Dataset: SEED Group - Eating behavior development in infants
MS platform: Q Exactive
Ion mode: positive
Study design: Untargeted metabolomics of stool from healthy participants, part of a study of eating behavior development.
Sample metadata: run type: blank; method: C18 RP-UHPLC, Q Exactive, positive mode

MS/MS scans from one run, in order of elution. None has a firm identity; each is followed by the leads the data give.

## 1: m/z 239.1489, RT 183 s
89.0598; 100 C4H9O2+ (*CCOCCO)
133.0861; 38 C6H13O3+ (*CCOCCOCCO)
84.9598; 33
234.9617; 25
198.0010; 19
216.0119; 19
216.9504; 18
239.1475; 6 precursor
206.9671; 4
102.9702; 4
177.1123; 4
188.9563; 3
151.0968; 3
107.0705; 3
Call: Likely pentaethylene glycol, OCCOCCOCCOCCOCCO (C10H22O6, [M+H]+). Estimated probability 0.87.
Chance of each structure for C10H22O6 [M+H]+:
- pentaethylene glycol, OCCOCCOCCOCCOCCO (87%)
- something else (13%)

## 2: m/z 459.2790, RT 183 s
89.0598; 100 C4H9O2+ (*CCOCCO)
133.0862; 46 C6H13O3+ (*CCOCCOCCO)
102.0917; 19
260.1499; 18
123.1169; 10 C9H15+
73.0288; 10 C3H5O2+
177.1133; 8
70.0654; 5
279.1474; 5
303.7339; 5
232.9289; 5
427.3482; 5
99.0452; 5
Call: Likely decaethylene glycol, OCCOCCOCCOCCOCCOCCOCCOCCOCCOCCO (C20H42O11, [M+H]+). This scan alone may not settle the call. Estimated probability 0.77.
Chance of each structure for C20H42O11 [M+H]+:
- decaethylene glycol, OCCOCCOCCOCCOCCOCCOCCOCCOCCOCCO (77%)
- COC(COCCOCCOCCOCCOCCOCCOCCOCCO)OC (3%)
- something else (20%)

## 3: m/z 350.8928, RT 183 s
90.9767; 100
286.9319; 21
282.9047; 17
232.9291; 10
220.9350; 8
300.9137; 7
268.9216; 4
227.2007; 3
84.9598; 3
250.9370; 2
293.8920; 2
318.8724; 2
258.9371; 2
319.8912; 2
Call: Likely inorganic or metal-containing ion. Estimated probability 0.80.

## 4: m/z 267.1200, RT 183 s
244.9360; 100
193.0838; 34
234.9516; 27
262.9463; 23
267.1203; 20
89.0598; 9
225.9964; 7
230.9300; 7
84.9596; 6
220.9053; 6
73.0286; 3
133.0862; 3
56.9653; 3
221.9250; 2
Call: Ion formula probably C12H20NaO5+. Another ion of the same compound would help confirm this. Much of the strong signal is not assigned to this ion.

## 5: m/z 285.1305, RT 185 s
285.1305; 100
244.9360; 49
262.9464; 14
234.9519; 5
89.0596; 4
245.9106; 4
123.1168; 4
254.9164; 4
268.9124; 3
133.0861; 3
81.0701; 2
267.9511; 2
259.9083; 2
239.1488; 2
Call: Ion formula probably C12H22NaO6+. Another ion of the same compound would help confirm this.

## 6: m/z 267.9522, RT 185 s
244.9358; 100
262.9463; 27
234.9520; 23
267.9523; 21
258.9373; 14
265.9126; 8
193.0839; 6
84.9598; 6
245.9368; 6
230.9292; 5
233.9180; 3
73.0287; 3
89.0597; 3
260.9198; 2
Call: Likely inorganic or metal-containing ion. Estimated probability 0.80.

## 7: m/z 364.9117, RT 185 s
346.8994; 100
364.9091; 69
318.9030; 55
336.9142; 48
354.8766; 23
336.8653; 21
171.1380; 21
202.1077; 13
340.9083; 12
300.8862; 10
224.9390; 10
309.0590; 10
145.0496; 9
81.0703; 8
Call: Likely inorganic or metal-containing ion. Estimated probability 0.80.

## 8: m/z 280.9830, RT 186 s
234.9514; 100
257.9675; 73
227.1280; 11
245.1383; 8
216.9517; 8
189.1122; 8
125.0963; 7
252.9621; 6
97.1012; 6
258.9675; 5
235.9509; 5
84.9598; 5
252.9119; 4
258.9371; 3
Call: Likely inorganic or metal-containing ion. Estimated probability 0.80.
